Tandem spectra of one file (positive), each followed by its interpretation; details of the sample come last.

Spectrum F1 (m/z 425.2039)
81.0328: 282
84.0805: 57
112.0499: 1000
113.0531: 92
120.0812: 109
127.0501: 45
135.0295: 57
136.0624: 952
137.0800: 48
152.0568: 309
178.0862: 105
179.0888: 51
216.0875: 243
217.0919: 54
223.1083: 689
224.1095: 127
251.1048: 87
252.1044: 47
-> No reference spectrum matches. No formula scored well. Low-mass fragments fit 120.0812 C8H10N+, 112.0499 C4H6N3O+, 84.0805 C5H10N+. tR 183 s.

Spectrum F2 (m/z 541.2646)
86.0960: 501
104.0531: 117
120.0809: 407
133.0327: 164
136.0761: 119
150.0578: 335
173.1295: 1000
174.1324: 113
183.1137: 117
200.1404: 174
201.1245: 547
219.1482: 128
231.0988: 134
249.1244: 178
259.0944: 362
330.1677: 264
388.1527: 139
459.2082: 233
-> C28H37N4O7+; most likely C28H36N4O7 as [M+H]+. No structure assigned. A better scan would help confirm this. Estimated probability 0.78. tR 270 s.
Fragment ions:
86.0960 C5H12N+
120.0809 C8H10N+
136.0761 C8H10NO+
201.1245 C12H15N3+•
219.1482 C13H19N2O+
231.0988 C12H13N3O2+•
249.1244 C13H17N2O3+
259.0944 C13H13N3O3+•
388.1527 C21H24O7+•
Chance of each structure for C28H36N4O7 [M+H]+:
CC(C)CC(N)C(=O)NC(CC(=O)O)C(=O)NC(Cc1ccccc1)C(=O)NC(Cc1ccccc1)C(=O)O (in silico), p=12%
not listed, p=88%

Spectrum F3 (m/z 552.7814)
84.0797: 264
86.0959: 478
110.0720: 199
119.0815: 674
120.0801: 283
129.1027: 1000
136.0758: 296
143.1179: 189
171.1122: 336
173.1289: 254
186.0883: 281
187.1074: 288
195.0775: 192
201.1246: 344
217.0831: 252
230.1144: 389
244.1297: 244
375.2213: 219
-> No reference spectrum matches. No formula scored well. Low-mass fragments fit 143.1179 C7H15N2O+, 136.0758 C8H10NO+, 129.1027 C6H13N2O+, 120.0801 C8H10N+, 86.0959 C5H12N+, 84.0797 C5H10N+. Often a marker: 136.0758 (tyrosine immonium), 120.0801 (phenylalanine immonium), 86.0959 (leucine or isoleucine immonium); isomers are possible. tR 219 s.

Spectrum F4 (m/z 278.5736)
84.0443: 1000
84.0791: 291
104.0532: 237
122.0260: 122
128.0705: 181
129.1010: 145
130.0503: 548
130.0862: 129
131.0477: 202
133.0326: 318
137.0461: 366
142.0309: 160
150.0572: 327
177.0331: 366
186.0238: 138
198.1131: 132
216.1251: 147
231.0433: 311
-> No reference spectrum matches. No formula scored well. tR 50 s.

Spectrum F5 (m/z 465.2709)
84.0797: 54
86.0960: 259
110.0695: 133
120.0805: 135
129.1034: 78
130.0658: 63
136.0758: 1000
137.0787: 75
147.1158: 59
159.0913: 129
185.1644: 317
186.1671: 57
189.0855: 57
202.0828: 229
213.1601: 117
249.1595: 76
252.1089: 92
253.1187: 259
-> Ion formula probably C23H37N4O6+. Estimated probability 0.56. tR 223 s.
Fragment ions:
84.0797 C5H10N+
86.0960 C5H12N+
120.0805 C8H10N+
130.0658 C9H8N+
136.0758 C8H10NO+
147.1158 C11H15+
159.0913 C10H11N2+
185.1644 C10H21N2O+
189.0855 C7H13N2O4+
202.0828 C7H12N3O4+
213.1601 C11H21N2O2+
249.1595 C14H21N2O2+
253.1187 C12H17N2O4+

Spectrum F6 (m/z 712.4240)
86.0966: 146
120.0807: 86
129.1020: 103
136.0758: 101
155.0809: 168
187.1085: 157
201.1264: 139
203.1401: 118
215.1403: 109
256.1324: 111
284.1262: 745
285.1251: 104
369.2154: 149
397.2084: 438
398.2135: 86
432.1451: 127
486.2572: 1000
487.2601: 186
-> C33H58N7O10+; most likely C33H57N7O10 as [M+H]+. No structure assigned. Estimated probability 0.89. tR 246 s.
Fragment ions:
86.0966 C5H12N+
120.0807 C8H10N+
129.1020 C6H13N2O+
136.0758 C8H10NO+
155.0809 C7H11N2O2+
187.1085 C8H15N2O3+
201.1264 C14H17O+
203.1401 C12H17N3+•
215.1403 C13H17N3+•
256.1324 C16H18NO2+
285.1251 C19H15N3+•
369.2154 C22H29N2O3+
432.1451 C14H22N7O9+
486.2572 C21H36N5O8+

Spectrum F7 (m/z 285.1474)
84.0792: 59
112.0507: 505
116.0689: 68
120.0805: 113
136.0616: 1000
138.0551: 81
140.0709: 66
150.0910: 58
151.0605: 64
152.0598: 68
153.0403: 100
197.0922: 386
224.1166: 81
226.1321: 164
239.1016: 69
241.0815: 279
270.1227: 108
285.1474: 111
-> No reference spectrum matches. No formula scored well. Low-mass fragments fit 120.0805 C8H10N+. tR 96 s.

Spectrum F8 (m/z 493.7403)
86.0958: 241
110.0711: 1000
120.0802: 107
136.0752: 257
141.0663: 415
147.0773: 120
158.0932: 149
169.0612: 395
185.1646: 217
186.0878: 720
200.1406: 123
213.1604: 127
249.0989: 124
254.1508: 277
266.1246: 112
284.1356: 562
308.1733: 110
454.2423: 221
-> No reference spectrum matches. No formula scored well. Low-mass fragments fit 120.0802 C8H10N+, 86.0958 C5H12N+. Often a marker: 86.0958 (leucine or isoleucine immonium); isomers are possible. tR 229 s.

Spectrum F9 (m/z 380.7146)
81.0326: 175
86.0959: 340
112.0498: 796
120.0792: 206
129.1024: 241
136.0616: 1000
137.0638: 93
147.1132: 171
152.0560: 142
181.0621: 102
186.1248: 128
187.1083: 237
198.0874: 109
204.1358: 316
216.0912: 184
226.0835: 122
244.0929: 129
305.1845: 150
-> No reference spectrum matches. No formula scored well. Low-mass fragments fit 129.1024 C6H13N2O+, 112.0498 C4H6N3O+, 86.0959 C5H12N+. Often a marker: 86.0959 (leucine or isoleucine immonium); isomers are possible. tR 180 s.

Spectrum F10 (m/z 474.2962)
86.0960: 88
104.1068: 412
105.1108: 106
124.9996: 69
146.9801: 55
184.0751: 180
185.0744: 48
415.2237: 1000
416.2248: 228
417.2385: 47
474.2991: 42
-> Probably LPC O-14:1, C22H46NO6P, as [M+Na]+. Estimated probability 0.78. tR 355 s.
Fragment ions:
86.0960 C5H12N+
104.1068 C5H14NO+
415.2237 C19H37NaO6P+ (loss of C3H9N)
417.2385 C19H39NaO6P+ (loss of C3H7N)
474.2991 C22H46NNaO6P+ precursor

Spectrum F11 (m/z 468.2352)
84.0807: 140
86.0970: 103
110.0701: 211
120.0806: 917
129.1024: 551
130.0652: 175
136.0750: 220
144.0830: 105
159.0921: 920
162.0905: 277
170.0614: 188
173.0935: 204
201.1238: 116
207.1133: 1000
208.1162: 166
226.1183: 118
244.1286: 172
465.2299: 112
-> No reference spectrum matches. No formula scored well. Low-mass fragments fit 130.0652 C9H8N+, 129.1024 C6H13N2O+, 120.0806 C8H10N+, 86.0970 C5H12N+, 84.0807 C5H10N+. Often a marker: 130.0652 (indole methylene), 120.0806 (phenylalanine immonium); isomers are possible. tR 248 s.

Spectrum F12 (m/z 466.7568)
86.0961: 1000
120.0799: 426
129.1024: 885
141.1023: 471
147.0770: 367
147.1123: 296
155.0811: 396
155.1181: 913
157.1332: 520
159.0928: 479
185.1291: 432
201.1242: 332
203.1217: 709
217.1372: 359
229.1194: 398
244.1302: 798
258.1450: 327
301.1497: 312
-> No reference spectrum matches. No formula scored well. Low-mass fragments fit 155.1181 C8H15N2O+, 147.1123 C6H15N2O2+, 141.1023 C7H13N2O+, 129.1024 C6H13N2O+, 120.0799 C8H10N+, 86.0961 C5H12N+. Often a marker: 120.0799 (phenylalanine immonium), 86.0961 (leucine or isoleucine immonium); isomers are possible. tR 232 s.

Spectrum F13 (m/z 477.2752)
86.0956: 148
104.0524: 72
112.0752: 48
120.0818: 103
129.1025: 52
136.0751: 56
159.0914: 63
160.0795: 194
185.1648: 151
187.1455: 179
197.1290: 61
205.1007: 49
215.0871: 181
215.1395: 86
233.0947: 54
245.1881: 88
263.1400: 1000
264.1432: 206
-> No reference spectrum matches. No formula scored well. Low-mass fragments fit 159.0914 C10H11N2+, 129.1025 C6H13N2O+, 86.0956 C5H12N+. tR 254 s.

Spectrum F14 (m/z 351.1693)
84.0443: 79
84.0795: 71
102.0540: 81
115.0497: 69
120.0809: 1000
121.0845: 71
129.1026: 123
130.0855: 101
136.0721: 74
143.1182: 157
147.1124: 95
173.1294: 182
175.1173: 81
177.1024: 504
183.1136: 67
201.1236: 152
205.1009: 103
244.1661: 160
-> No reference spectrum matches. No formula scored well. Low-mass fragments fit 147.1124 C6H15N2O2+, 143.1182 C7H15N2O+, 129.1026 C6H13N2O+, 120.0809 C8H10N+, 115.0497 C4H7N2O2+, 102.0540 C4H8NO2+, 84.0443 C4H6NO+. Often a marker: 120.0809 (phenylalanine immonium); isomers are possible. tR 185 s.

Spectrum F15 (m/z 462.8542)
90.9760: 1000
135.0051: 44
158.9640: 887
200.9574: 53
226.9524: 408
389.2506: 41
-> Likely salt cluster ion: C4H8O10Cl2Na6K+. Estimated probability 0.87. tR 650 s.

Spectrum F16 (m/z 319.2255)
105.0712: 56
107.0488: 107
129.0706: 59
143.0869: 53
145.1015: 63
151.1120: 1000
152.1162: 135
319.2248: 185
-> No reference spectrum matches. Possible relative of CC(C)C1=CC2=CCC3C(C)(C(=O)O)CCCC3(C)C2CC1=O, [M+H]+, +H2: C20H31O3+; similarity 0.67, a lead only. Candidate ion formulas, none certain: C20H31O3+ (score 0.22, explains 69%). Low-mass fragments fit 151.1120 C10H15O+, 145.1015 C11H13+, 129.0706 C10H9+. tR 403 s.

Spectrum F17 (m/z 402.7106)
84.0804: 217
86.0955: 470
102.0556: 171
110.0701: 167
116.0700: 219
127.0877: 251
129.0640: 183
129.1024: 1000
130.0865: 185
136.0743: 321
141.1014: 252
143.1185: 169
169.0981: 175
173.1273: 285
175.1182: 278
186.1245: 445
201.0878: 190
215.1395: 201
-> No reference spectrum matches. No formula scored well. Low-mass fragments fit 143.1185 C7H15N2O+, 130.0865 C6H12NO2+, 129.1024 C6H13N2O+, 116.0700 C5H10NO2+, 102.0556 C4H8NO2+, 86.0955 C5H12N+, 84.0804 C5H10N+. Often a marker: 86.0955 (leucine or isoleucine immonium), 84.0804 (lysine or pipecolate immonium); isomers are possible. tR 196 s.

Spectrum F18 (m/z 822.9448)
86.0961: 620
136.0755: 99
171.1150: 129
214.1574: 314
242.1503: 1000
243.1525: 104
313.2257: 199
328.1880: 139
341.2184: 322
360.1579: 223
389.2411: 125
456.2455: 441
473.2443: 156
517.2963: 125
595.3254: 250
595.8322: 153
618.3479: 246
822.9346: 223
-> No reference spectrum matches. No formula scored well. Low-mass fragments fit 86.0961 C5H12N+. Often a marker: 86.0961 (leucine or isoleucine immonium); isomers are possible. tR 283 s.

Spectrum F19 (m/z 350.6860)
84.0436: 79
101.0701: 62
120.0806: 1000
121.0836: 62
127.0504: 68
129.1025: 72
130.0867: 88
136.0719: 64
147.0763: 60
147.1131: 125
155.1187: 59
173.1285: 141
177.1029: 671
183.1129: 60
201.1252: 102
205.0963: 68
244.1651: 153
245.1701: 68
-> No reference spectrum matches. No formula scored well. Low-mass fragments fit 130.0867 C6H12NO2+, 129.1025 C6H13N2O+, 120.0806 C8H10N+, 101.0701 C4H9N2O+, 84.0436 C4H6NO+. Often a marker: 120.0806 (phenylalanine immonium); isomers are possible. tR 182 s.

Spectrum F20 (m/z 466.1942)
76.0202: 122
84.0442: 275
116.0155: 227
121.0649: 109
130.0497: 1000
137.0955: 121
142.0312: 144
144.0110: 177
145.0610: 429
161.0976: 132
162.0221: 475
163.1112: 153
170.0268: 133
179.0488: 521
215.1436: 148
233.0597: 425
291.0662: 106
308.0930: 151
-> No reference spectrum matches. No formula scored well. Low-mass fragments fit 130.0497 C5H8NO3+, 121.0649 C8H9O+, 84.0442 C4H6NO+. Often a marker: 84.0442 (glutamate or glutamine fragment); isomers are possible. tR 276 s.

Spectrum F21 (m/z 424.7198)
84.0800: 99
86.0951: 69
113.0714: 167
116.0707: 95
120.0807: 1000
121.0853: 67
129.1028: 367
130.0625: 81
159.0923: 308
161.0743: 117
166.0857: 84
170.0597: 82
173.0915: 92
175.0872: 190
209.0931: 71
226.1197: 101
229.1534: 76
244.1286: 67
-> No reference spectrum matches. No formula scored well. Low-mass fragments fit 173.0915 C7H13N2O3+, 129.1028 C6H13N2O+, 120.0807 C8H10N+, 116.0707 C5H10NO2+, 113.0714 C5H9N2O+, 84.0800 C5H10N+. Often a marker: 120.0807 (phenylalanine immonium); isomers are possible. tR 237 s.

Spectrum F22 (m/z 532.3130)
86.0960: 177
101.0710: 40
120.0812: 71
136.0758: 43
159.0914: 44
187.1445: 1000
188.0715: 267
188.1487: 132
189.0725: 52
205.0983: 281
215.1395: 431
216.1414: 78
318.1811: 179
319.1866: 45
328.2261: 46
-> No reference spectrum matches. No formula scored well. Low-mass fragments fit 120.0812 C8H10N+, 86.0960 C5H12N+. Often a marker: 86.0960 (leucine or isoleucine immonium); isomers are possible. tR 266 s.

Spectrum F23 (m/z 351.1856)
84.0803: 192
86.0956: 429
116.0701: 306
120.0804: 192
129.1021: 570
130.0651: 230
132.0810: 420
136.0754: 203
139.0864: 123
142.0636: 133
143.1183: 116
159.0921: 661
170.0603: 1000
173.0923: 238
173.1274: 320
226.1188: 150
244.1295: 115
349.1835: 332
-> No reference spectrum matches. No formula scored well. Low-mass fragments fit 143.1183 C7H15N2O+, 132.0810 C9H10N+, 130.0651 C9H8N+, 120.0804 C8H10N+, 116.0701 C5H10NO2+, 86.0956 C5H12N+, 84.0803 C5H10N+. Often a marker: 130.0651 (indole methylene), 120.0804 (phenylalanine immonium), 86.0956 (leucine or isoleucine immonium); isomers are possible. tR 216 s.

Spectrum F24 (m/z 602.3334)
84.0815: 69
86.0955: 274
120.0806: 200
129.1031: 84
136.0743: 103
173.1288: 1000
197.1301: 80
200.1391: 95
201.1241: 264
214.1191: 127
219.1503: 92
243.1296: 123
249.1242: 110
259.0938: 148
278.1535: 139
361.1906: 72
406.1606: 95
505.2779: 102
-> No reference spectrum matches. No formula scored well. Low-mass fragments fit 120.0806 C8H10N+, 86.0955 C5H12N+, 84.0815 C5H10N+. Often a marker: 120.0806 (phenylalanine immonium), 86.0955 (leucine or isoleucine immonium); isomers are possible. tR 264 s.

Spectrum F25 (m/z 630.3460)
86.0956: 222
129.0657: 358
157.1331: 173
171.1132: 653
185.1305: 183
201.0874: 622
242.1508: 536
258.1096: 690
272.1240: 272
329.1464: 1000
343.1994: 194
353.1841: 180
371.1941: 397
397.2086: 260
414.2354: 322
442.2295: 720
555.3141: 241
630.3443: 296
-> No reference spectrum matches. No formula scored well. Neutral losses: C2H5NO2 to 555.3141. Low-mass fragments fit 129.0657 C5H9N2O2+, 86.0956 C5H12N+. Often a marker: 86.0956 (leucine or isoleucine immonium); isomers are possible. tR 220 s.

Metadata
Organism or sample type: Kyphosus vaigiensis
Mass spectrometer: maXis
Preparation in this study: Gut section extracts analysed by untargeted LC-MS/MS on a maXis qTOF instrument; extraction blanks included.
Treatment: wild diet
Setting: wild-caught
Material: pyloric caeca
Title: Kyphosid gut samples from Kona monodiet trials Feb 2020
